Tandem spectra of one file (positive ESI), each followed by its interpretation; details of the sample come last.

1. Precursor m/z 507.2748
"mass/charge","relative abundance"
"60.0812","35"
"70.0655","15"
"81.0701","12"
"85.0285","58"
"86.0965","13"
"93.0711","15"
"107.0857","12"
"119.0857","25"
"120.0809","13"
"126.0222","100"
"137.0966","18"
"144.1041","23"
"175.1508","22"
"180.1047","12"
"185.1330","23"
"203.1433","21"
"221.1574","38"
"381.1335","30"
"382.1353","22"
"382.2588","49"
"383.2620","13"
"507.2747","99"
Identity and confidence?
Ion C23H43N2O8S+, likely [M+H]+ of C23H42N2O8S; structure open. Confidence 0.76. Retention time: 3.2 min.
Annotated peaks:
- 507.2747 precursor
- 382.2588 C21H36NO5+
- 381.1335 C14H25N2O8S+
- 221.1574 C11H25O2S+
- 203.1433 C14H19O+
- 185.1330 C14H17+
- 180.1047 C7H18NO2S+
- 175.1508 C10H23S+
- 137.0966 C9H13O+
- 126.0222 C2H8NO3S+
- 120.0809 C8H10N+
- 119.0857 C9H11+
- 107.0857 C8H11+
- 93.0711 C7H9+
- 86.0965 C5H12N+
- 85.0285 C4H5O2+
- 81.0701 C6H9+
- 70.0655 C4H8N+
- 60.0812 C3H10N+
Candidates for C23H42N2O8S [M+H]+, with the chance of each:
- C[N+](C)(C)CC(CC(=O)[O-])OC(=O)CCCCCCCC=CCCCC(=O)NCCS(=O)(=O)O (in silico) 0.11
- not listed 0.89

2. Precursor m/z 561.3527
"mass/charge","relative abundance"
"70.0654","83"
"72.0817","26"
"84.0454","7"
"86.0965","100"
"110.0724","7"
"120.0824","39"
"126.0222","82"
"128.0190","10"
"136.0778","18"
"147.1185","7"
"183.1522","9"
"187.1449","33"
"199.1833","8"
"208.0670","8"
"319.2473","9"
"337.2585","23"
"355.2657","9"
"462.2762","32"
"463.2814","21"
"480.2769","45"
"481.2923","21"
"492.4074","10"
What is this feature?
Best ion formula, uncertain: C28H53N2O7S+. A better scan would help confirm this. Confidence 0.60. Retention time: 3.3 min.
Annotated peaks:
- 481.2923 C22H45N2O7S+
- 480.2769 C26H42NO5S+
- 463.2814 C22H43N2O6S+
- 355.2657 C21H39O2S+
- 187.1449 C9H19N2O2+
- 128.0190 CH6NO6+
- 126.0222 C2H8NO3S+
- 86.0965 C5H12N+
- 84.0454 C4H6NO+
- 72.0817 C4H10N+
- 70.0654 C4H8N+

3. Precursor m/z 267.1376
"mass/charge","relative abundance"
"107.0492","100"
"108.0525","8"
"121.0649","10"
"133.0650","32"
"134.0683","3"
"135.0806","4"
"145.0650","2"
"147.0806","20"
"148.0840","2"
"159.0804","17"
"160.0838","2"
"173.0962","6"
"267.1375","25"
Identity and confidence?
Ion C18H19O2+, likely [M+H]+ of C18H18O2; structure open. Confidence 0.79. Retention time: 3.3 min.
Annotated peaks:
- 267.1375 precursor
- 173.0962 C12H13O+
- 159.0804 C11H11O+
- 147.0806 C10H11O+
- 133.0650 C9H9O+
- 121.0649 C8H9O+
- 107.0492 C7H7O+
Candidates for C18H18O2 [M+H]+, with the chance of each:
- 4b,5,6,10b,11,12-hexahydrochrysene-2,8-diol, Oc1ccc2c(c1)CCC1c3ccc(O)cc3CCC21 0.08
- Oc1ccc2c(c1)CCC1(C2)Cc2ccc(O)cc2C1 0.05
- Oc1ccc2c(c1)CC1(CC2)Cc2ccc(O)cc2C1 0.04
- not listed 0.83

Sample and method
Organism or sample type: Mus musculus
Acquired on: Q-Exactive
Preparation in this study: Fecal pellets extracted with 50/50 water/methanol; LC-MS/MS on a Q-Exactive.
Sample: dose: 6 weeks; material: feces; time: collection 8; treatment: intermittent hypoxia (IHH); genotype: LDLR knockout; cage: 5; extract: 50/50 water/methanol; setting: In chamber; latitude and longitude as deposited: 32.84 N, 117.26 W; medium: high-fat diet
Study: Mouse Fecal Metabolites
Tags: Mouse, Fecal, Feces
Accession: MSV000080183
